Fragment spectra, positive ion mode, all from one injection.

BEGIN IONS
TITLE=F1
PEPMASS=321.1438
321.1391 17
305.1236 24
304.1194 100 C16H18NO5+
303.1684 21
275.1849 17
259.1145 25
258.1105 47 C15H16NO3+
257.1273 16 C15H17N2O2+
216.1021 25 C13H14NO2+
196.0974 52 C10H14NO3+
194.0790 40
178.0859 53 C10H12NO2+
169.1040 16
168.1017 68 C9H14NO2+
167.0558 19
150.0907 93 C9H12NO+
149.0799 24 C6H13O4+
148.0740 33
136.0764 42 C8H10NO+
132.0787 19
108.0797 32 C7H10N+
83.0848 28 C6H11+
END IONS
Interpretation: Ion formula probably C16H21N2O5+. (p = 0.62). It comes off at 2.8 min.

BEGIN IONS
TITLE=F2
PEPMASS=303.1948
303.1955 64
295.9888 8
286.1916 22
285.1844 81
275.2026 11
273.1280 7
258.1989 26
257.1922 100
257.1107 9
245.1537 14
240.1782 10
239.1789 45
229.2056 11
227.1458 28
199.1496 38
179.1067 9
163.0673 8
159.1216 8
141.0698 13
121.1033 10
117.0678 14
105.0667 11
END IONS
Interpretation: The ion is C19H27O3+. This scan alone may not settle the call. It comes off at 2.9 min.

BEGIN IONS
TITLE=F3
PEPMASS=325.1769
325.1804 14
323.1922 5
323.1537 4
323.1218 3
317.1709 3
308.1491 9 C16H22NO5+
263.1452 4
215.1130 3
201.0973 3
200.0910 11 C9H14NO4+
183.1160 3
183.0691 15
182.0825 19
169.1010 3
165.0542 8 C9H9O3+
164.0681 4
136.0753 7 C8H10NO+
127.0931 12
126.0905 100 C7H12NO+
124.0776 5
84.0911 3
83.0870 5
END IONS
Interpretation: Ion C16H25N2O5+, likely [M+H]+ of C16H24N2O5; structure open. This scan alone may not settle the call. (p = 0.70). It comes off at 2.6 min.

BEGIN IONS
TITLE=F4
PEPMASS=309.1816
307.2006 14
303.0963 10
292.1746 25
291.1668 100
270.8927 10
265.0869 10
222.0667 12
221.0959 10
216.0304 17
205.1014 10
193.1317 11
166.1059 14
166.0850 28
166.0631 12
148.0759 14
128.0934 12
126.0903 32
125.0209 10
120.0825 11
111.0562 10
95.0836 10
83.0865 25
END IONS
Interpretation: The ion is C16H25N2O4+. This scan alone may not settle the call. It comes off at 2.7 min.

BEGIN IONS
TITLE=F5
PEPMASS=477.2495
477.2514 42 precursor
460.2390 15
459.2399 100 C26H35O7+
431.2292 14
417.2181 17
399.2142 16 C24H31O5+
361.1990 39 C21H29O5+
303.1629 25
283.1724 14
273.1834 17 C18H25O2+
265.1436 17 C15H21O4+
227.1791 20 C17H23+
199.1479 26 C15H19+
197.1292 14
193.1005 21 C15H13+
191.1089 20
191.0802 15
183.1141 16
171.1160 15 C13H15+
169.0984 14
163.0743 14 C10H11O2+
99.0428 33
END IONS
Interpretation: Ion C26H37O8+, likely [M+H]+ of C26H36O8; structure open. This scan alone may not settle the call. (p = 0.86). It comes off at 2.7 min.

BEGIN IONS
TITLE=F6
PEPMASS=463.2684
463.2717 96 precursor
461.2731 15
446.2595 17
445.2557 100 C26H37O6+
443.2227 6
427.2519 9
414.4323 8
403.2490 28 C24H35O5+
369.2169 7
341.2519 6
329.2200 8
322.2110 7
321.1329 8 C17H21O6+
251.1822 6
244.1373 6
221.1277 7
189.1292 8
187.1146 7
174.0589 7
147.0806 8 C10H11O+
107.0845 11 C8H11+
99.0445 9 C5H7O2+
END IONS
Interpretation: Ion formula probably C26H39O7+. (p = 0.56). It comes off at 3.0 min.

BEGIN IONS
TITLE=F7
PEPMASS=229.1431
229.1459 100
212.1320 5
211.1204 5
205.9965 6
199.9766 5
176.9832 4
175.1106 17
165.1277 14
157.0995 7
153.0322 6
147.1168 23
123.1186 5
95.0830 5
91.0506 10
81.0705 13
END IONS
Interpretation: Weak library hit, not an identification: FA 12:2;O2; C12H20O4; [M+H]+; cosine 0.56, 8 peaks. Candidate ion formulas, none certain: C12H21O4+ (score 0.45, explains 41%). Mass differences fit 3 H2O to 175.1106, CH2O2 + H2O to 165.1277. Fragments with one fitting formula: 165.1277 C11H17O+, 81.0705 C6H9+. It comes off at 3.0 min.

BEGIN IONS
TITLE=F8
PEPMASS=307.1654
305.1147 13
299.1025 13
291.1724 92
218.0693 12 C11H10N2O3+•
201.0946 12
197.1347 12
184.1153 19
184.0956 27 C9H14NO3+
182.0789 21
178.1013 12
166.0857 27 C9H12NO2+
164.0701 59 C9H10NO2+
152.0708 45 C8H10NO2+
139.0961 14
138.0873 30
137.0775 13
136.0751 100 C8H10NO+
135.1155 13
126.0905 90 C7H12NO+
118.0596 12
95.0868 12
83.0844 15 C6H11+
END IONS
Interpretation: Ion formula probably C16H23N2O4+. This scan alone may not settle the call. (p = 0.76). It comes off at 2.6 min.

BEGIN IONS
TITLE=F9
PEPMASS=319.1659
302.1634 15 C17H22N2O3+•
301.1625 12
291.1697 40 C16H23N2O3+
273.1557 21
240.1024 13 C15H14NO2+
229.1276 12
226.0883 13
217.1299 15
216.1568 12
197.0820 12 C10H13O4+
195.0842 12
194.0806 100 C10H12NO3+
176.0694 18 C10H10NO2+
166.0851 80 C9H12NO2+
148.0760 78 C9H10NO+
146.0594 16 C9H8NO+
136.0750 18 C8H10NO+
134.0609 25 C8H8NO+
132.0810 12 C9H10N+
124.0733 14
118.0653 13 C8H8N+
89.0598 11
END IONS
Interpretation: Ion C17H23N2O4+, likely [M+H]+ of C17H22N2O4; structure open. (p = 0.83). It comes off at 2.8 min.

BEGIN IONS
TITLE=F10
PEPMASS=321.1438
305.1157 6
304.1224 20
303.1339 44 C16H19N2O4+
302.1252 6
302.1059 4
286.1249 13
285.1213 100 C16H17N2O3+
258.1118 13 C15H16NO3+
257.1266 12 C15H17N2O2+
243.1046 7
230.0965 5
229.1284 4
229.0976 5 C13H13N2O2+
216.1105 5
215.0757 6
214.1221 5 C14H16NO+
200.0998 4
187.1151 5
174.0874 4
156.0917 4
120.0458 4
110.0607 3
END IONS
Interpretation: Ion C16H21N2O5+, likely [M+H]+ of C16H20N2O5; structure open. (p = 0.83). It comes off at 2.7 min.
Candidates for C16H20N2O5 [M+H]+, with the chance of each: 5-(3-carboxypropanoylamino)-2-piperidin-1-ylbenzoic acid, O=C(O)CCC(=O)Nc1ccc(N2CCCCC2)c(C(=O)O)c1: 21%; Cc1ncc(CO)c(Cc2nc(C)c(O)c(CO)c2CO)c1O: 4%; other: 75%

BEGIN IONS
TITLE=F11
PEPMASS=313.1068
313.1069 20 precursor
311.2013 7
311.1703 4
305.1501 4
304.1320 5
303.1281 5
297.1406 5
297.1026 6
296.0985 25
295.0960 100 C18H15O4+
295.0452 5
287.1447 4
277.0851 4 C18H13O3+
267.0995 15 C17H15O3+
265.1559 6
259.1963 4
251.1387 6
249.0962 7
195.1003 4
194.0941 5
139.1102 4
117.0386 4
END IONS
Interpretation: Ion C18H17O5+, likely [M+H]+ of C18H16O5; structure open. (p = 0.84). It comes off at 2.7 min.

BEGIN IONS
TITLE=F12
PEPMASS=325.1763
325.1753 8 precursor
323.1606 5
323.1083 4
308.1475 9 C16H22NO5+
289.9958 4
289.1811 5
268.0958 4
261.1519 5
205.1055 4
200.0923 18 C9H14NO4+
199.1181 5
183.0649 6 C9H11O4+
182.0806 39 C9H12NO3+
165.0772 5
165.0530 5
164.0703 17 C9H10NO2+
137.0567 5 C3H9N2O4+
136.0782 10
127.0994 6
126.0916 100 C7H12NO+
124.0734 10
83.0874 11
END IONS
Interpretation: Ion formula probably C16H25N2O5+. (p = 0.58). It comes off at 2.5 min.

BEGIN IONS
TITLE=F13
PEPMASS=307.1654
307.1641 28 precursor
298.0525 5
295.0395 6
289.1559 13 C16H21N2O3+
268.1172 5
264.0857 5
245.0521 5
236.0915 5 C12H14NO4+
234.1080 5
185.1311 5 C14H17+
182.0781 13
177.0923 4
170.0865 5
165.0751 6
164.0693 100 C9H10NO2+
163.1105 4 C11H15O+
153.0333 5
138.0925 42
137.0820 10
136.0748 8 C8H10NO+
122.0582 6
83.0704 6
END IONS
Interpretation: Ion C16H23N2O4+, likely [M+H]+ of C16H22N2O4; structure open. (p = 0.88). It comes off at 2.6 min.

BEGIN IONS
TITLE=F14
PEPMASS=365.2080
320.1664 15
319.1601 29
301.1584 12
292.1701 15
291.1695 42 C16H23N2O3+
274.1555 29 C17H22O3+•
273.1587 33 C16H21N2O2+
259.1395 17
238.1048 30
231.1500 24 C14H19N2O+
194.0813 31 C10H12NO3+
186.1305 16
167.0865 16
166.0856 100 C9H12NO2+
150.0565 31
149.0807 19
148.0762 93 C9H10NO+
138.0917 33 C8H12NO+
136.0754 16 C8H10NO+
134.0599 19 C8H8NO+
122.0600 11 C7H8NO+
106.0625 13
END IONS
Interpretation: Ion formula probably C19H29N2O5+. This scan alone may not settle the call. (p = 0.73). It comes off at 2.9 min.

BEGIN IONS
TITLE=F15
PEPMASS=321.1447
305.1244 17 C16H19NO5+•
304.1168 100 C16H18NO5+
303.1369 45
285.1261 9
259.1488 18
259.1229 14
258.1118 41 C15H16NO3+
257.1319 65
240.1071 10
233.7970 10
230.1159 24 C14H16NO2+
229.1314 27
213.1099 11
212.1070 20 C14H14NO+
201.1385 11 C13H17N2+
200.0758 10
187.1094 13
171.0874 17
164.0706 22 C9H10NO2+
144.0781 10
138.0923 19 C8H12NO+
83.0542 9
END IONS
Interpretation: Ion formula probably C16H21N2O5+. (p = 0.83). It comes off at 2.7 min.

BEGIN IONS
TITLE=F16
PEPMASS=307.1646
307.1673 46 precursor
300.7121 6
294.0785 6
291.1410 6
290.1447 42
289.1550 100 C16H21N2O3+
289.0896 6
272.1300 18
272.1043 6
257.1170 5
246.1184 7
244.1351 7
230.1167 10 C14H16NO2+
202.1217 6 C13H16NO+
174.0959 8
164.0704 10 C9H10NO2+
161.0656 6
160.0809 6
152.0643 7
150.0546 14 C8H8NO2+
122.0598 5 C7H8NO+
121.0660 7
END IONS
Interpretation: Ion C16H23N2O4+, likely [M+H]+ of C16H22N2O4; structure open. (p = 0.83). It comes off at 2.7 min.

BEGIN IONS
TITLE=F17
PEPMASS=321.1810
321.1808 66 precursor
304.1738 19
304.1173 33
303.1715 81 C17H23N2O3+
294.1772 11
293.1938 55
280.1821 9
275.1761 81 C16H23N2O2+
261.1574 23
258.1165 27
197.1015 10
196.0989 100
179.0887 20
178.0865 97 C10H12NO2+
168.1021 99 C9H14NO2+
167.9807 9
150.0919 50 C9H12NO+
136.0732 23
127.0919 9
126.0903 42 C7H12NO+
108.0809 42 C7H10N+
83.0864 18 C6H11+
END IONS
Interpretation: Ion C17H25N2O4+, likely [M+H]+ of C17H24N2O4; structure open. (p = 0.83). It comes off at 2.8 min.

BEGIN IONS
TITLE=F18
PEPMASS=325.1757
308.1516 3
184.0863 3
183.0826 15
182.0809 100 C9H12NO3+
165.0761 7
164.0703 52 C9H10NO2+
136.0757 16 C8H10NO+
126.0913 4 C7H12NO+
END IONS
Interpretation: Ion C16H25N2O5+, likely [M+H]+ of C16H24N2O5; structure open. This scan alone may not settle the call. (p = 0.73). It comes off at 2.6 min.

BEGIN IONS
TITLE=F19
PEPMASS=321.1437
305.1205 5
304.1203 21
303.1331 45 C16H19N2O4+
287.1304 4
286.1272 17
285.1219 100 C16H17N2O3+
259.1133 5
258.1126 26 C15H16NO3+
257.1304 9
243.1171 12
242.1069 2
229.1033 2
215.1200 3
215.0806 4 C12H11N2O2+
214.1079 4
213.0628 6
200.0995 3
199.0887 6
198.0900 3
172.0661 3
171.0966 3
158.0987 4
END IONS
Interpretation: Ion C16H21N2O5+, likely [M+H]+ of C16H20N2O5; structure open. This scan alone may not settle the call. (p = 0.74). It comes off at 2.6 min.
Candidates for C16H20N2O5 [M+H]+, with the chance of each: 5-(3-carboxypropanoylamino)-2-piperidin-1-ylbenzoic acid, O=C(O)CCC(=O)Nc1ccc(N2CCCCC2)c(C(=O)O)c1: 16%; Cc1ncc(CO)c(Cc2nc(C)c(O)c(CO)c2CO)c1O: 11%; other: 73%

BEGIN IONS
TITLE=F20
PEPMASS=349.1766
347.1483 4
305.1382 3
304.2016 3
304.1373 19
303.1339 100 C16H19N2O4+
301.1260 3
285.1833 3
285.1230 19 C16H17N2O3+
275.1390 3
259.1397 4
258.1331 6
257.1282 31 C15H17N2O2+
243.1189 2
241.0831 3
229.1334 10 C14H17N2O+
224.1323 2
212.1118 4
191.1171 3
189.0986 3
185.1203 3
171.0947 3
145.0831 3
END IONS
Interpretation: Ion formula probably C18H25N2O5+. (p = 0.72). It comes off at 2.9 min.

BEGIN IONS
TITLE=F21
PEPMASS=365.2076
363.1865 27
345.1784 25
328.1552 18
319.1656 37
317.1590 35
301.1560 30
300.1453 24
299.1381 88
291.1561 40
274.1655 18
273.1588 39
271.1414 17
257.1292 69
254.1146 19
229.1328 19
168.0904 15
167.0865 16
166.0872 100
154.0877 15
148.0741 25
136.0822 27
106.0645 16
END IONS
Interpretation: Ion formula probably C19H29N2O5+. This scan alone may not settle the call. It comes off at 3.0 min.

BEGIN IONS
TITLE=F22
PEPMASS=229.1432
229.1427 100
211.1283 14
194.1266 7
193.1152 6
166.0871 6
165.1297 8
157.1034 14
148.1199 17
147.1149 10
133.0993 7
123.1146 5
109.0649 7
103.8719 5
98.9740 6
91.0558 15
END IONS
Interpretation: Ion formula probably C12H21O4+. It comes off at 3.0 min.
